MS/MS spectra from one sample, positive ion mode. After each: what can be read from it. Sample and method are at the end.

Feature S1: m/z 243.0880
Strong: 172.087 [C10H10N3+], 216.077 [C11H10N3O2+], 243.088 [C12H11N4O2+ precursor]
Weak: 81.071, 83.087, 91.055 [C7H7+], 93.071, 95.086, 105.070 [C8H9+], 107.086, 109.102, 119.086 [C9H11+], 121.101, 123.117, 127.052, 133.101, 147.118, 165.128, 174.104, 175.111, 189.164, 190.098, 198.067 [C11H8N3O+], 200.082 [C11H10N3O+], 207.174, 216.056, 226.082, 229.144
Call: Likely lumichrome, Cc1cc2nc3[nH]c(=O)[nH]c(=O)c3nc2cc1C (C12H10N4O2, [M+H]+). Class: Pteridines and derivatives. Retention time: 7.4 min.
Ranked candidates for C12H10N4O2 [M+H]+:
  lumichrome, Cc1cc2nc3[nH]c(=O)[nH]c(=O)c3nc2cc1C (0.73)
  not listed (0.27)

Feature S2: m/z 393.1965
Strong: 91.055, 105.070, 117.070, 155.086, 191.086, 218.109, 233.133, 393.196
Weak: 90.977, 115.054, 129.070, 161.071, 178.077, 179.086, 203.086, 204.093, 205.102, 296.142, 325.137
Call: Formula candidates: C27H25N2O+ 0.62; C19H29N4O3S+ 0.09. If right, neutral C27H24N2O, [M+H]+. Assuming C27H25N2O+: main product ions: 233.133 C18H17+, 205.102 C16H13+, 191.086 C15H11+, 179.086 C14H11+, 161.071 C9H9N2O+, 155.086 C12H11+, 129.070 C10H9+, 117.070 C9H9+, 105.070 C8H9+, 91.055 C7H7+. Retention time: 7.8 min.

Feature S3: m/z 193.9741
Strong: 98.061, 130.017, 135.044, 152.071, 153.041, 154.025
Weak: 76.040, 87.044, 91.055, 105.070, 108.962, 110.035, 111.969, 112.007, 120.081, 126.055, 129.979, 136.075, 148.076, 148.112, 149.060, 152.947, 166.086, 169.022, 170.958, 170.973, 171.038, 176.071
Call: Not annotated. Retention time: 8.0 min.

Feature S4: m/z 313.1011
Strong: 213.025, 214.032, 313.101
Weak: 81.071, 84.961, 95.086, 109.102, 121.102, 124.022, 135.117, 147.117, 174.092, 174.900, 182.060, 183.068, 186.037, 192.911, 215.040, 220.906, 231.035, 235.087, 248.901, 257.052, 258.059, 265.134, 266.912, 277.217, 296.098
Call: Formula candidates: C17H17N2O2S+ 0.83. If right, neutral C17H16N2O2S, [M+H]+. Assuming C17H17N2O2S+: assigned ions: 265.134 C17H17N2O+, 235.087 C15H11N2O+, 214.032 C12H8NOS+, 186.037 C11H8NS+, 182.060 C12H8NO+, 174.092 C11H12NO+, 124.022 C6H6NS+, 121.102 C9H13+, 95.086 C7H11+, 81.071 C6H9+. Retention time: 7.9 min.

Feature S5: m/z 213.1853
Strong: 81.071 [C6H9+], 83.086 [C6H11+], 93.071 [C7H9+], 95.086 [C7H11+], 107.086 [C8H11+], 109.102 [C8H13+], 121.102, 135.117 [C10H15+], 177.164 [C13H21+], 213.185 [C13H25O2+ precursor]
Weak: 79.055 [C6H7+], 84.960, 85.065 [C5H9O+], 88.076, 88.953, 94.066, 97.102 [C7H13+], 99.081 [C6H11O+], 113.096 [C7H13O+], 123.117, 125.987, 137.133 [C10H17+], 143.997, 145.043, 149.133 [C11H17+], 195.132
Call: C13H25O2+; most likely C13H24O2 as [M+H]+. No structure assigned. Retention time: 7.9 min.

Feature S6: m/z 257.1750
Strong: 93.071 [C7H9+], 95.086 [C7H11+], 119.086 [C9H11+], 133.101 [C10H13+], 137.096 [C9H13O+], 147.117 [C11H15+], 175.148 [C13H19+], 185.133 [C14H17+], 193.159 [C13H21O+], 203.144 [C14H19O+], 221.154 [C14H21O2+], 257.175 [C14H25O4+ precursor]
Weak: 81.071 [C6H9+], 83.086 [C6H11+], 91.055 [C7H7+], 97.065 [C6H9O+], 97.102 [C7H13+], 105.070 [C8H9+], 107.086 [C8H11+], 109.102 [C8H13+], 111.081 [C7H11O+], 121.102 [C9H13+], 123.081 [C8H11O+], 135.117 [C10H15+], 149.132 [C11H17+], 151.148 [C11H19+], 161.133 [C12H17+], 239.164 [C14H23O3+]
Call: A weak lead: FA 14:2;O2, C14H24O4, [M+H]+. Retention time: 7.2 min.

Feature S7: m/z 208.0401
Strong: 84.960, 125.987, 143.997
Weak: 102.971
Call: Reads as calcium adduct ion (CaC7H10N3O2+). Retention time: 7.1 min.

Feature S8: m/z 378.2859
Strong: 81.070 [C6H9+], 93.070 [C7H9+], 95.086 [C7H11+], 97.102 [C7H13+], 107.086 [C8H11+], 125.096 [C8H13O+], 151.112 [C10H15O+], 155.144 [C10H19O+], 171.102 [C9H15O3+], 189.112 [C9H17O4+], 277.216 [C18H29O2+], 295.227 [C18H31O3+]
Weak: 79.055 [C6H7+], 83.086 [C6H11+], 91.055 [C7H7+], 99.081 [C6H11O+], 105.070 [C8H9+], 109.102 [C8H13+], 121.102 [C9H13+], 133.101 [C10H13+], 135.081 [C9H11O+], 135.117 [C10H15+], 149.133 [C11H17+], 161.133 [C12H17+], 173.117 [C9H17O3+], 179.144 [C12H19O+], 227.165, 259.206 [C18H27O+]
Call: C19H40NO6+; most likely C19H36O6 as [M+NH4]+. No structure assigned. Retention time: 7.7 min.

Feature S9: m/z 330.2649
Strong: 81.071 [C6H9+], 90.977, 99.081 [C6H11O+], 151.112 [C10H15O+], 161.133 [C12H17+], 163.112 [C11H15O+], 179.143 [C12H19O+], 220.935, 277.216 [C18H29O2+]
Weak: 79.055 [C6H7+], 83.086 [C6H11+], 91.055 [C7H7+], 93.070 [C7H9+], 95.086 [C7H11+], 105.071 [C8H9+], 107.086 [C8H11+], 109.102 [C8H13+], 119.086 [C9H11+], 121.101 [C9H13+], 133.101 [C10H13+], 135.117 [C10H15+], 139.076 [C8H11O2+], 145.101 [C11H13+], 149.133 [C11H17+], 241.195 [C18H25+], 259.206 [C18H27O+], 288.922, 295.226
Call: C18H36NO4+; most likely C18H32O4 as [M+NH4]+. No structure assigned. Retention time: 7.9 min.

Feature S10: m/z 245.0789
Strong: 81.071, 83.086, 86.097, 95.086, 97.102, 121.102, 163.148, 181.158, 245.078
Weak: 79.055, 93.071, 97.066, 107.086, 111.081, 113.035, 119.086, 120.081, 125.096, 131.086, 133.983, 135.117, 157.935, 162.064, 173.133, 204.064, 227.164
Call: By mass alone: 131.086 C10H11+, 125.096 C8H13O+, 121.102 C9H13+, 119.086 C9H11+, 113.035 C4H5N2O2+, 111.081 C7H11O+, 107.086 C8H11+, 97.066 C6H9O+, 95.086 C7H11+, 93.071 C7H9+, 86.097 C5H12N+, 83.086 C6H11+, 81.071 C6H9+. Possible markers: 86.097 (leucine or isoleucine immonium). Retention time: 7.2 min.

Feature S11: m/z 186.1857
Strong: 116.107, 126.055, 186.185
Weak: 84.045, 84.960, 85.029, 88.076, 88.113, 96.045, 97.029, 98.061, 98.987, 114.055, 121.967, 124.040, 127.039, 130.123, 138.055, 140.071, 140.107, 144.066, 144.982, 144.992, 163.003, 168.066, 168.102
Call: Tentative composition C11H24NO+. Retention time: 7.2 min.

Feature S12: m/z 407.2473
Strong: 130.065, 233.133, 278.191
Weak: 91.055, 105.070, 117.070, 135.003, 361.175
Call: By mass alone: 130.065 C9H8N+, 117.070 C9H9+, 105.070 C8H9+, 91.055 C7H7+. Possible markers: 130.065 (indole methylene). Retention time: 7.8 min.

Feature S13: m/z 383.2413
Strong: 223.131 [C11H20NaO3+], 335.220 [C18H32NaO4+], 383.240 [C19H36NaO6+ precursor]
Weak: 178.017, 263.126, 295.152 [C14H24NaO5+], 315.155, 317.210, 365.229
Call: Tentative composition C19H36NaO6+. This scan alone may not settle the call. Retention time: 7.9 min.

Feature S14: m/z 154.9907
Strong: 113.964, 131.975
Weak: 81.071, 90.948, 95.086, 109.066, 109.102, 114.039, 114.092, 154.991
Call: Reads as iron adduct ion (FeC4H7N2O+). Retention time: 8.0 min.

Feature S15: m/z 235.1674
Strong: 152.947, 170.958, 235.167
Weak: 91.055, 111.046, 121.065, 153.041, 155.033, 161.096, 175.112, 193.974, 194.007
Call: Composition C13H24NaO2+; not identified further. Another ion of the same compound would help confirm this. Retention time: 7.9 min.

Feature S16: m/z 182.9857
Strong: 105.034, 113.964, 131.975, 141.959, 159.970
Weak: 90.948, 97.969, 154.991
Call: Likely inorganic or metal-containing ion. Retention time: 8.0 min.

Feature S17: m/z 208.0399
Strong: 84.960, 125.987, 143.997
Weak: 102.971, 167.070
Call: Likely inorganic or metal-containing ion. Retention time: 8.2 min.

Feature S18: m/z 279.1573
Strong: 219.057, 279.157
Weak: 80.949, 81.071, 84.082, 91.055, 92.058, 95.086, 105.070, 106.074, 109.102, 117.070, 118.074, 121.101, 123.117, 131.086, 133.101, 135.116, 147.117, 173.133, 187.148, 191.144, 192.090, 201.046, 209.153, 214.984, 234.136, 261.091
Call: Tentative composition C14H24NaO4+. Another ion of the same compound would help confirm this. Retention time: 7.2 min.

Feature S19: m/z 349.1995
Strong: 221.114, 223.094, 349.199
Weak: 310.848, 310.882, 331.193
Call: Tentative composition C18H30NaO5+. This scan alone may not settle the call. Retention time: 7.7 min.

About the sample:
Source: Mus musculus
Instrument: Q Exactive
Study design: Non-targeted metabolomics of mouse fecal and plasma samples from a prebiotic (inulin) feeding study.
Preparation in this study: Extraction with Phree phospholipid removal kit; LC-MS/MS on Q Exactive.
Sample metadata: material: plasma; extract: Phree phospholipid removal kit; treatment: inulin prebiotic
Dataset: Plasma and Fecal Samples
Repository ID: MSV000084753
